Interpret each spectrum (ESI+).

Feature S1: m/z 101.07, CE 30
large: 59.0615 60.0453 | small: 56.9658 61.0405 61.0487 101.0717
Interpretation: Fragments with one fitting formula: 60.0453 C2H6NO+, 59.0615 C2H7N2+. Elutes at 13.6 min.

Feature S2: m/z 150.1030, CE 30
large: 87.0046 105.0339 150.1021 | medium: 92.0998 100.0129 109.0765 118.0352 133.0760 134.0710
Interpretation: Fragments with one fitting formula: 133.0760 C8H9N2+, 109.0765 C6H9N2+. Elutes at 13.8 min.

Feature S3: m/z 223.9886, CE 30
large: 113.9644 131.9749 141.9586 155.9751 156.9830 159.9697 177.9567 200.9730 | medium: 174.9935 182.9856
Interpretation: Likely inorganic or metal-containing ion. Confidence 0.80. Elutes at 13.7 min.

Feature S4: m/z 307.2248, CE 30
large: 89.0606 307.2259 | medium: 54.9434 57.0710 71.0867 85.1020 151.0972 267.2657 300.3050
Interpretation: Fragments with one fitting formula: 89.0606 C4H9O2+, 85.1020 C6H13+, 71.0867 C5H11+, 57.0710 C4H9+. Elutes at 13.7 min.

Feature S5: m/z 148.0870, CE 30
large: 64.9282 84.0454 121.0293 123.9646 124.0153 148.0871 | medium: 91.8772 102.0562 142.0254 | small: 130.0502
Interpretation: Fragments with one fitting formula: 102.0562 C4H8NO2+. Elutes at 13.5 min.

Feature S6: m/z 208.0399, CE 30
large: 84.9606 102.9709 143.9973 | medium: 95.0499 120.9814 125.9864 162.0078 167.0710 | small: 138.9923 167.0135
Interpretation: Likely inorganic or metal-containing ion. Confidence 0.80. Elutes at 13.5 min.

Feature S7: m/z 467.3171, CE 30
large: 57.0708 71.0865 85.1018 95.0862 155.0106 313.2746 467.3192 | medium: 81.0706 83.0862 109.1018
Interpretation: Fragments with one fitting formula: 109.1018 C8H13+, 95.0862 C7H11+, 85.1018 C6H13+, 83.0862 C6H11+, 81.0706 C6H9+, 71.0865 C5H11+, 57.0708 C4H9+. Elutes at 13.6 min.

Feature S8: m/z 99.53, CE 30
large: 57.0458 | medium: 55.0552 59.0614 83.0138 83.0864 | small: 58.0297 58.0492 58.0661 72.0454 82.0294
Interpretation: No confident match or formula. The spectrum may be mixed. Elutes at 13.6 min.

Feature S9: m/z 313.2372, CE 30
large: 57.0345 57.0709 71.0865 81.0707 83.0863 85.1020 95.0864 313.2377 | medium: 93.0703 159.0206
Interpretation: Fragments with one fitting formula: 95.0864 C7H11+, 93.0703 C7H9+, 85.1020 C6H13+, 83.0863 C6H11+, 81.0707 C6H9+, 71.0865 C5H11+, 57.0709 C4H9+, 57.0345 C3H5O+. The spectrum may be mixed. Elutes at 13.6 min.

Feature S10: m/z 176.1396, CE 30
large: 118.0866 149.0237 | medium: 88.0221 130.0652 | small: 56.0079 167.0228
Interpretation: Fragments with one fitting formula: 118.0866 C5H12NO2+. Elutes at 13.9 min.

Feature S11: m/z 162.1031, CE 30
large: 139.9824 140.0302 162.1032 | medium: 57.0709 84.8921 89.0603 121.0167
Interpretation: Fragments with one fitting formula: 57.0709 C4H9+. Elutes at 13.7 min.

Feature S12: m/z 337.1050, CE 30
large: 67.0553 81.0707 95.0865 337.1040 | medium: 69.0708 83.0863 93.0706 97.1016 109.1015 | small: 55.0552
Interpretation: Fragments with one fitting formula: 109.1015 C8H13+, 97.1016 C7H13+, 95.0865 C7H11+, 93.0706 C7H9+, 83.0863 C6H11+, 81.0707 C6H9+, 69.0708 C5H9+, 67.0553 C5H7+, 55.0552 C4H7+. Elutes at 13.7 min.

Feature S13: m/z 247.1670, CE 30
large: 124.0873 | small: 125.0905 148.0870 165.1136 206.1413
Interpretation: The ion at 124.0873 would be the monomer if this is a proton-bound dimer. Fragments with one fitting formula: 124.0873 C6H10N3+. Elutes at 13.7 min.

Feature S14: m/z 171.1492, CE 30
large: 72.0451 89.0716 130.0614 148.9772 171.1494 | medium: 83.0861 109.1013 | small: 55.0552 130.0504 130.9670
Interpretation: Fragments with one fitting formula: 109.1013 C8H13+, 89.0716 C3H9N2O+, 83.0861 C6H11+, 72.0451 C3H6NO+, 55.0552 C4H7+. Elutes at 13.8 min.

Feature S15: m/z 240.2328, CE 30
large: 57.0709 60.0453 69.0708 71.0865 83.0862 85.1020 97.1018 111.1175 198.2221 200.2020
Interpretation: Fragments with one fitting formula: 111.1175 C8H15+, 97.1018 C7H13+, 85.1020 C6H13+, 83.0862 C6H11+, 71.0865 C5H11+, 69.0708 C5H9+, 60.0453 C2H6NO+, 57.0709 C4H9+. Elutes at 13.7 min.

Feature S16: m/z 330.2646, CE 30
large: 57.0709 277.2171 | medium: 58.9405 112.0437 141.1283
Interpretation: Fragments with one fitting formula: 141.1283 C9H17O+, 57.0709 C4H9+. Elutes at 13.9 min.

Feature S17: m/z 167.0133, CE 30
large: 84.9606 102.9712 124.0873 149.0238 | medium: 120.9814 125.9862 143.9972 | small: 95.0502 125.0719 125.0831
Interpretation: Likely calcium adduct ion: CaC5H7N2O2+. A better scan would help confirm this. Confidence 0.87. Elutes at 13.7 min.

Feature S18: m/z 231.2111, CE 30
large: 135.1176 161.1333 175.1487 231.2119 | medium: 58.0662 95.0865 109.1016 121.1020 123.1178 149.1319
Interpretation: Fragments with one fitting formula: 161.1333 C12H17+, 135.1176 C10H15+, 123.1178 C9H15+, 121.1020 C9H13+, 109.1016 C8H13+, 95.0865 C7H11+. Elutes at 13.5 min.

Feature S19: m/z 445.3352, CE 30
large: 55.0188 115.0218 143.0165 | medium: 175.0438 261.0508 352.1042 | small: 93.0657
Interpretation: Fragments with one fitting formula: 55.0188 C3H3O+. Elutes at 13.6 min.

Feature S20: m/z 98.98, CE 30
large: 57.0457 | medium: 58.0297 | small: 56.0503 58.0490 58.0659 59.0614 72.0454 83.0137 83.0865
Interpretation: Not annotated. Elutes at 13.5 min.

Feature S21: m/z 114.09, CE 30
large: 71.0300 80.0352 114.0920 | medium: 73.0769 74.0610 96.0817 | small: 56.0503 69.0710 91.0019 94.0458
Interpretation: Fragments with one fitting formula: 73.0769 C3H9N2+. Elutes at 13.6 min.

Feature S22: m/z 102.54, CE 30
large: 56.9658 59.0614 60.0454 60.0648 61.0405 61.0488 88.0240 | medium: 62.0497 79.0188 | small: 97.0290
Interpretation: No annotation. Elutes at 13.7 min.

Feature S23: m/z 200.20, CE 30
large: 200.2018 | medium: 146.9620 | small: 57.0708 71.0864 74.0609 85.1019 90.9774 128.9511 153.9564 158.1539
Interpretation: Fragments with one fitting formula: 85.1019 C6H13+, 74.0609 C3H8NO+, 71.0864 C5H11+, 57.0708 C4H9+. Elutes at 13.5 min.

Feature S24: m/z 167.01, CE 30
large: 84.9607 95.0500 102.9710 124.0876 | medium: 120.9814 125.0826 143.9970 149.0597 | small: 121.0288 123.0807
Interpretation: Unassigned. Elutes at 13.5 min.

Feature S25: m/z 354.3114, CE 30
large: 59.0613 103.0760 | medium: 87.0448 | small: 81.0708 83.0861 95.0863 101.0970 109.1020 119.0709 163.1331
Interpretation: Fragments with one fitting formula: 103.0760 C5H11O2+, 87.0448 C4H7O2+, 59.0613 C2H7N2+. Elutes at 13.8 min.

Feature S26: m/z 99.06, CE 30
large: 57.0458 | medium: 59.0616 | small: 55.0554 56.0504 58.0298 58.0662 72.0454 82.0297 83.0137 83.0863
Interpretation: No annotation. Elutes at 13.7 min.

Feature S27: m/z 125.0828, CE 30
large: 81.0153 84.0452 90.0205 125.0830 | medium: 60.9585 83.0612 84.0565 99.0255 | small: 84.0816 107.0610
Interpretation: Fragments with one fitting formula: 84.0816 C5H10N+, 84.0452 C4H6NO+, 83.0612 C4H7N2+. The spectrum may be mixed. Elutes at 13.5 min.

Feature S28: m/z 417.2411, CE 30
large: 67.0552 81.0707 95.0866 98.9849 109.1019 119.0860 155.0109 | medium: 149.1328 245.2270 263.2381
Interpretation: Fragments with one fitting formula: 149.1328 C11H17+, 119.0860 C9H11+, 109.1019 C8H13+, 95.0866 C7H11+, 81.0707 C6H9+, 67.0552 C5H7+. Elutes at 13.7 min.

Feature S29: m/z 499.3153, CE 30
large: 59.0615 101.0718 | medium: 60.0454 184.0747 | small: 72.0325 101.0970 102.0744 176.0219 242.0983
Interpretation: Fragments with one fitting formula: 101.0718 C4H9N2O+, 60.0454 C2H6NO+, 59.0615 C2H7N2+. Elutes at 13.8 min.

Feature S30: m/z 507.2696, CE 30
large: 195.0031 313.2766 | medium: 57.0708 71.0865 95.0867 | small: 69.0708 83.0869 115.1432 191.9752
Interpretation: Fragments with one fitting formula: 95.0867 C7H11+, 71.0865 C5H11+, 57.0708 C4H9+. Elutes at 13.5 min.

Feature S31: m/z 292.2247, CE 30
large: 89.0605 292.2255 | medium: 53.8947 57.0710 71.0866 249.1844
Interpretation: Fragments with one fitting formula: 89.0605 C4H9O2+, 71.0866 C5H11+, 57.0710 C4H9+. Elutes at 13.7 min.

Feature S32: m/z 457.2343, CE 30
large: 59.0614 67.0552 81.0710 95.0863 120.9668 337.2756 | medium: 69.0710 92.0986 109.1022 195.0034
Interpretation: Fragments with one fitting formula: 109.1022 C8H13+, 95.0863 C7H11+, 81.0710 C6H9+, 69.0710 C5H9+, 67.0552 C5H7+, 59.0614 C2H7N2+. Elutes at 13.7 min.

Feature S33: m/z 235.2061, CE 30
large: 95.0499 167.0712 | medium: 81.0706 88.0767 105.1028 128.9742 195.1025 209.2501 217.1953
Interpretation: Fragments with one fitting formula: 95.0499 C6H7O+, 81.0706 C6H9+. Elutes at 13.6 min.

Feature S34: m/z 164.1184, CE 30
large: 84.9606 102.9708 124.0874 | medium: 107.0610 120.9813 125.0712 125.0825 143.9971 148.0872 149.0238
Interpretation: Fragments with one fitting formula: 148.0872 C8H10N3+, 124.0874 C6H10N3+, 107.0610 C6H7N2+. Elutes at 13.8 min.

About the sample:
Organism or sample type: Zea mays
MS platform: Thermo Q Exactive Orbitrap
Treatment: control temperature (normal day / normal night)
Method: positive mode
Material: Maize kernel
Time: 16 days after pollination
Sample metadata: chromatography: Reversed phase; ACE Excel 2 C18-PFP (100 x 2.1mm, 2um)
Data set: 2014 Biotron Experiment Metabolites
Repository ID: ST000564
